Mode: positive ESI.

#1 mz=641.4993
551.4458=203[C37H59O3+ loss of H10O5] 387.3632=258[C27H47O+] 369.3522=335 171.1168=221[C13H15+] 163.1483=223[C12H19+] 161.1326=272[C12H17+] 159.1169=234[C12H15+] 157.0862=278[C8H13O3+] 151.0755=196[C9H11O2+] 149.1327=407[C11H17+] 147.1170=347[C11H15+] 145.1013=375[C11H13+] 135.1170=627[C10H15+] 133.1013=410[C10H13+] 131.0857=326[C10H11+] 123.1169=309[C9H15+] 121.1013=802 119.0857=391[C9H11+] 109.1014=597[C8H13+] 107.0857=409[C8H11+] 105.0700=558[C8H9+] 101.0599=239[C5H9O2+] 95.0856=999[C7H11+] 93.0700=508[C7H9+] 91.0543=232[C7H7+] 83.0857=200[C6H11+] 81.0701=857[C6H9+] 79.0545=356[C6H7+]
Interpretation: C37H69O8+; most likely C37H68O8 as [M+H]+. No structure assigned. Estimated probability 0.89. RT 10.0 min.

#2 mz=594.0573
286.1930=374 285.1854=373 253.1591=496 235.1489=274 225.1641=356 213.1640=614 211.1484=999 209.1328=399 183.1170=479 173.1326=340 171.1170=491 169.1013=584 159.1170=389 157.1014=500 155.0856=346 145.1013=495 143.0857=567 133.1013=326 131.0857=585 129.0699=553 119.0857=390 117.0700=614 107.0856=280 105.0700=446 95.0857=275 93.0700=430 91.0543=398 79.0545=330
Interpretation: Low-mass fragments fit 173.1326 C13H17+, 171.1170 C13H15+, 169.1013 C13H13+, 159.1170 C12H15+, 157.1014 C12H13+, 155.0856 C12H11+, 145.1013 C11H13+, 143.0857 C11H11+, 133.1013 C10H13+, 131.0857 C10H11+, 129.0699 C10H9+, 119.0857 C9H11+, 117.0700 C9H9+, 107.0856 C8H11+, 105.0700 C8H9+, 95.0857 C7H11+, 93.0700 C7H9+, 91.0543 C7H7+, 79.0545 C6H7+. RT 10.3 min.

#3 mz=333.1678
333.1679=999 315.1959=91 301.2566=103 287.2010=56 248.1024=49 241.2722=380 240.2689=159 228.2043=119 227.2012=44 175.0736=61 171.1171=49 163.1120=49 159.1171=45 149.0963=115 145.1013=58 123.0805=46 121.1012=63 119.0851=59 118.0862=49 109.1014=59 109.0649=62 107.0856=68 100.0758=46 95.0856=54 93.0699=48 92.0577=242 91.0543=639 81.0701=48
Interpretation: Ion formula C17H26NaO5+; adduct and structure open. This ion alone may not settle the call. RT 9.8 min.

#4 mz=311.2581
311.2583=999[C19H35O3+ (precursor)] 237.1120=57 223.1235=67 209.1171=79 145.1015=57[C11H13+] 137.0963=49[C9H13O+] 135.1170=70[C10H15+] 133.1013=67[C10H13+] 125.0963=66[C8H13O+] 123.1169=72[C9H15+] 123.0804=51 121.1012=130 119.0856=49[C9H11+] 115.0392=109[C5H7O3+] 111.1169=82[C8H15+] 111.0807=52[C7H11O+] 109.1013=158[C8H13+] 109.0647=49[C7H9O+] 107.0857=94[C8H11+] 98.9843=84 97.1013=254[C7H13+] 97.0648=50[C6H9O+] 95.0857=160[C7H11+] 93.0701=76[C7H9+] 85.1014=50[C6H13+] 85.0286=79[C4H5O2+] 83.0858=332[C6H11+] 81.0702=135[C6H9+]
Interpretation: Ion formula C19H35O3+; adduct and structure open. Estimated probability 1.00. RT 10.3 min.

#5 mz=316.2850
316.2849=409[C18H38NO3+ (precursor)] 298.2394=33 298.1872=27 267.1957=81 255.2322=522[C16H31O2+ loss of C2H7NO] 239.2012=29 149.1325=24 135.1169=34 123.1170=36 121.1015=44 109.1012=37 107.0856=33 106.0864=239[C4H12NO2+] 99.0807=25 97.1015=23 95.0856=47[C7H11+] 88.0759=999[C4H10NO+] 83.0857=33 81.0701=38 76.0396=113[C2H6NO2+]
Interpretation: [M+H]+ of C18H37NO3; a weak lead is N,N-bis(2-hydroxyethyl)tetradecanamide, CCCCCCCCCCCCCC(=O)N(CCO)CCO or something close to it. Likely class: Fatty Acyls. Estimated probability 0.68. RT 10.1 min.
Possible structures for C18H37NO3 [M+H]+ (probability): N,N-bis(2-hydroxyethyl)tetradecanamide, CCCCCCCCCCCCCC(=O)N(CCO)CCO, p=68%; other, p=32%

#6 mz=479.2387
479.2382=999[C20H41NaO9P+ (precursor)] 461.2261=96 405.2021=57[C17H35NaO7P+ loss of C3H6O2] 387.1909=159[C17H33NaO6P+ loss of C3H8O3] 325.2362=39[C17H34NaO4+] 285.2429=593[C17H33O3+] 269.0401=74[C6H15NaO8P+] 195.0032=803[C3H9NaO6P+] 176.9926=397[C3H7NaO5P+] 135.0803=35[C9H11O+] 133.1014=47[C10H13+] 123.1171=35[C9H15+] 123.0806=44 121.1015=50 119.0857=45[C9H11+] 115.0372=33[C3H8NaO3+] 109.1013=75[C8H13+] 109.0650=45[C7H9O+] 107.0858=53[C8H11+] 105.0700=30 97.0652=32[C6H9O+] 95.0857=98[C7H11+] 95.0494=36[C6H7O+] 93.0698=35[C7H9+] 91.0542=30 85.1015=42[C6H13+] 83.0858=35[C6H11+] 81.0701=76[C6H9+]
Interpretation: Likely the lipid LPG 14:0 (C20H41O9P, [M+Na]+). Estimated probability 0.87. RT 9.7 min.

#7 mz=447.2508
447.2502=999[C22H40O7P+ (precursor)] 432.0919=65 311.2584=791[C19H35O3+] 237.2213=139[C16H29O+] 225.0429=39 211.0368=120[C6H12O6P+] 193.0262=175[C6H10O5P+] 155.0105=875[C3H8O5P+] 149.1330=41[C11H17+] 137.0000=943[C3H6O4P+] 135.1168=89[C10H15+] 133.1014=37 129.0546=41[C6H9O3+] 123.1170=49[C9H15+] 123.0806=36 121.1014=143 111.1169=86[C8H15+] 111.0805=42[C7H11O+] 109.1013=74[C8H13+] 107.0856=82[C8H11+] 98.9843=419[H4O4P+] 97.1013=290[C7H13+] 97.0649=51[C6H9O+] 95.0856=120[C7H11+] 93.0700=86[C7H9+] 83.0858=354[C6H11+] 81.0701=147[C6H9+] 79.0545=51[C6H7+]
Interpretation: Best ion formula, uncertain: C22H40O7P+. Estimated probability 0.78. RT 10.2 min.

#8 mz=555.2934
555.2908=70[C25H48O11P+ (precursor)] 401.2900=34 393.2408=52[C19H38O6P+] 317.0632=48[C9H18O10P+] 313.2741=680[C19H37O3+] 243.0267=21 239.2374=84[C16H31O+] 155.0106=999[C3H8O5P+] 137.1323=20 135.0806=20 123.1170=52[C9H15+] 121.1013=23 119.0857=27 109.1013=94[C8H13+] 109.0286=45[C6H5O2+] 107.0858=33 98.9843=278[H4O4P+] 97.1013=46[C7H13+] 95.0857=168[C7H11+] 95.0493=22 93.0701=24 91.0544=36 85.1014=88[C6H13+] 83.0858=85[C6H11+] 81.0701=114[C6H9+] 81.0337=44[C5H5O+]
Interpretation: Likely the lipid LPI 16:0 (C25H49O12P, [M+H-H2O]+). Estimated probability 0.81. RT 10.0 min.

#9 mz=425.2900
389.2710=404 321.2076=357 193.1587=245[C13H21O+] 171.1167=263[C13H15+] 161.1328=237[C12H17+] 159.1168=362[C12H15+] 157.1017=215[C12H13+] 155.0703=288[C8H11O3+] 147.1166=249[C11H15+] 145.1013=390[C11H13+] 135.1167=268[C10H15+] 135.0806=260[C9H11O+] 133.1011=312[C10H13+] 131.0857=205[C10H11+] 123.1168=326[C9H15+] 123.0806=429 121.1014=458 119.0855=299[C9H11+] 109.1013=999[C8H13+] 109.0649=396[C7H9O+] 107.0856=466[C8H11+] 105.0698=255[C8H9+] 95.0857=520[C7H11+] 95.0492=344[C6H7O+] 93.0700=398[C7H9+] 83.0858=260[C6H11+] 83.0493=323[C5H7O+] 81.0701=375[C6H9+]
Interpretation: C24H41O6+; most likely C24H40O6 as [M+H]+. No structure assigned. Estimated probability 0.83. RT 10.2 min.

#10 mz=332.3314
332.3315=999[C23H42N+ (precursor)] 240.2689=263[C16H34N+ loss of C7H8] 91.0543=452[C7H7+]
Interpretation: [M]+ of C23H42N: Benzyl-dimethyl-tetradecylammonium, CCCCCCCCCCCCCC[N+](C)(C)Cc1ccccc1, or an isomer much like it. Estimated probability 0.97. RT 9.7 min.
Possible structures for C23H42N [M]+ (probability): Benzyl-dimethyl-tetradecylammonium, CCCCCCCCCCCCCC[N+](C)(C)Cc1ccccc1, p=97%; other, p=3%

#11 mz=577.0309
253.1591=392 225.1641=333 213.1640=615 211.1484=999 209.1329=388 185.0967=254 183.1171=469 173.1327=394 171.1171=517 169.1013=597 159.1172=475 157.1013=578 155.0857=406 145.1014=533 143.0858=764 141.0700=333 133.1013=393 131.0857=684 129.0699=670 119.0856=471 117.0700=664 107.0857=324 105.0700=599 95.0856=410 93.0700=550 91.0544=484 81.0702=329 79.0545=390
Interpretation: Low-mass fragments fit 173.1327 C13H17+, 171.1171 C13H15+, 169.1013 C13H13+, 159.1172 C12H15+, 157.1013 C12H13+, 155.0857 C12H11+, 145.1014 C11H13+, 143.0858 C11H11+, 141.0700 C11H9+, 133.1013 C10H13+, 131.0857 C10H11+, 129.0699 C10H9+, 119.0856 C9H11+, 117.0700 C9H9+, 107.0857 C8H11+, 105.0700 C8H9+, 95.0856 C7H11+, 93.0700 C7H9+, 91.0544 C7H7+, 81.0702 C6H9+, 79.0545 C6H7+. RT 10.3 min.

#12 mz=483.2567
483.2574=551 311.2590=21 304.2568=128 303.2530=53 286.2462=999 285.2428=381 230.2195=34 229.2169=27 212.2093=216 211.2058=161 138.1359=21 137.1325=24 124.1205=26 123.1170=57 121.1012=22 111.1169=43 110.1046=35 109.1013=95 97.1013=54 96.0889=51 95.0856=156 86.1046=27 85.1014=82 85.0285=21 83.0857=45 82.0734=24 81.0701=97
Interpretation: Best ion formula, uncertain: C23H40NaO9+. RT 10.1 min.

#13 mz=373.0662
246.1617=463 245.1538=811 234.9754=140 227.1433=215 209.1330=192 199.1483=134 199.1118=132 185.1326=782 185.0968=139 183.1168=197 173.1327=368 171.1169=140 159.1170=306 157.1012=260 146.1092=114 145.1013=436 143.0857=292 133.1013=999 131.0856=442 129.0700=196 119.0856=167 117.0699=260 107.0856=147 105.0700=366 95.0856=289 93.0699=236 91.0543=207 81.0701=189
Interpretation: Low-mass fragments fit 171.1169 C13H15+, 159.1170 C12H15+, 157.1012 C12H13+, 145.1013 C11H13+, 143.0857 C11H11+, 133.1013 C10H13+, 131.0856 C10H11+, 129.0700 C10H9+, 119.0856 C9H11+, 117.0699 C9H9+, 107.0856 C8H11+, 105.0700 C8H9+, 95.0856 C7H11+, 93.0699 C7H9+, 91.0543 C7H7+, 81.0701 C6H9+. RT 10.1 min.

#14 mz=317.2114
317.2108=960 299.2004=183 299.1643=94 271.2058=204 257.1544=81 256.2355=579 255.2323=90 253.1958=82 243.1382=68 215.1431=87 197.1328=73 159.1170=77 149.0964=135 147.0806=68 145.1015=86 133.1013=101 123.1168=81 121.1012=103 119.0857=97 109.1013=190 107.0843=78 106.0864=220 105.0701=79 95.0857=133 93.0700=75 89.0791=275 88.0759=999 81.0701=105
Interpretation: Ion formula C20H29O3+; adduct and structure open. RT 10.1 min.

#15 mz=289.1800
289.1805=761[C18H25O3+ (precursor)] 271.1697=999[C18H23O2+ loss of H2O] 257.1171=61 243.1747=993[C17H23O+ loss of CH2O2] 231.1378=67[C15H19O2+ loss of C3H6O] 229.1589=88[C16H21O+ loss of C2H4O2] 229.1228=95[C15H17O2+ loss of C3H8O] 215.1075=84[C14H15O2+ loss of C4H10O] 201.0911=79[C13H13O2+ loss of C5H12O] 187.1118=81[C13H15O+] 183.1171=64[C14H15+] 173.0966=89[C12H13O+] 171.1172=66[C13H15+] 169.1011=60[C13H13+] 159.1171=67[C12H15+] 157.1014=64[C12H13+] 147.1169=67[C11H15+] 145.1013=99[C11H13+] 133.1013=77[C10H13+] 121.1012=68 119.0857=104[C9H11+] 109.1013=71[C8H13+] 109.0649=91[C7H9O+] 107.0852=83[C8H11+] 105.0702=67[C8H9+] 95.0857=94[C7H11+] 93.0701=61[C7H9+] 81.0702=75[C6H9+]
Interpretation: Ion formula C18H25O3+; adduct and structure open. This scan alone may not settle the call. Estimated probability 0.96. RT 9.9 min.

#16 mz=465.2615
447.2514=156[C22H40O7P+ loss of H2O] 311.2585=999[C19H35O3+] 237.2216=81[C16H29O+] 229.0476=24 219.2111=26 211.0368=23 155.0106=576[C3H8O5P+] 137.0000=41[C3H6O4P+] 135.1169=53[C10H15+] 129.0548=32 123.1168=25 121.1013=77 111.1170=51[C8H15+] 109.1013=37 107.0857=38 98.9843=225[H4O4P+] 97.1013=153[C7H13+] 97.0649=30 95.0856=54[C7H11+] 93.0700=40 85.1013=24 83.0857=173[C6H11+] 81.0701=62[C6H9+] 79.0545=21
Interpretation: Best ion formula, uncertain: C22H42O8P+. Estimated probability 0.81. RT 10.1 min.

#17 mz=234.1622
234.1625=999[C12H25ClNO+ (precursor)] 198.1854=214[C12H24NO+ loss of HCl] 193.1588=37 181.1588=189 173.0963=169 163.1483=348 161.0964=65 147.0805=45 145.1015=33 135.1170=37 135.0806=121 128.1072=51[C7H14NO+] 125.0963=72[C8H13O+] 123.1169=44[C9H15+] 121.1014=105 114.0915=110[C6H12NO+] 111.0806=103[C7H11O+] 109.1013=53[C8H13+] 107.0857=121[C8H11+] 100.0758=126[C5H10NO+] 97.1013=236[C7H13+] 97.0649=106[C6H9O+] 95.0856=99[C7H11+] 93.0700=62[C7H9+] 88.0759=34[C4H10NO+] 86.0603=60[C4H8NO+] 83.0857=327[C6H11+] 81.0701=119[C6H9+]
Interpretation: Best ion formula, uncertain: C12H25ClNO+. Estimated probability 0.79. RT 9.8 min.

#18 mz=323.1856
323.1842=999[C18H27O5+ (precursor)] 305.2112=565 291.1960=331 207.1018=460[C12H15O3+] 172.1414=342 171.1170=458[C13H15+] 165.0913=551[C10H13O2+] 159.1171=385[C12H15+] 149.0962=345[C10H13O+] 147.1170=471[C11H15+] 145.1015=379[C11H13+] 137.0963=469[C9H13O+] 136.0888=582[C9H12O+•] 135.0807=349[C9H11O+] 133.1014=543[C10H13+] 123.1169=516[C9H15+] 123.0806=748 121.1014=644 121.0650=452[C8H9O+] 119.0858=592[C9H11+] 111.0806=345[C7H11O+] 109.1013=723[C8H13+] 109.0650=434[C7H9O+] 107.0856=625[C8H11+] 105.0700=411[C8H9+] 95.0857=721[C7H11+] 93.0701=513[C7H9+] 81.0702=659[C6H9+]
Interpretation: Best ion formula, uncertain: C18H27O5+. Estimated probability 0.81. RT 9.9 min.

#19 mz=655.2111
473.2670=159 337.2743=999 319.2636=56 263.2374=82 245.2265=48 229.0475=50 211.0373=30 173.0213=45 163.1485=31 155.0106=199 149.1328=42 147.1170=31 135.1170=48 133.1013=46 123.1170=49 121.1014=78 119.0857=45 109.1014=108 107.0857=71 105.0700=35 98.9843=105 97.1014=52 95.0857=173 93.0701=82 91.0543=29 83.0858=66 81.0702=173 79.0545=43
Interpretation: Low-mass fragments fit 109.1014 C8H13+, 107.0857 C8H11+, 97.1014 C7H13+, 95.0857 C7H11+, 93.0701 C7H9+, 83.0858 C6H11+, 81.0702 C6H9+. RT 9.8 min.

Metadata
Source given for the study: environmental samples
Mass spectrometer: Q Exactive
Material: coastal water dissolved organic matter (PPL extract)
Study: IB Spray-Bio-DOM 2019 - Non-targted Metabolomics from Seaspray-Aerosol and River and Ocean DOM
Tags: Sea Spray, Aerosol, DOM, Xenobiotics, Non-Targetd Metabolomics
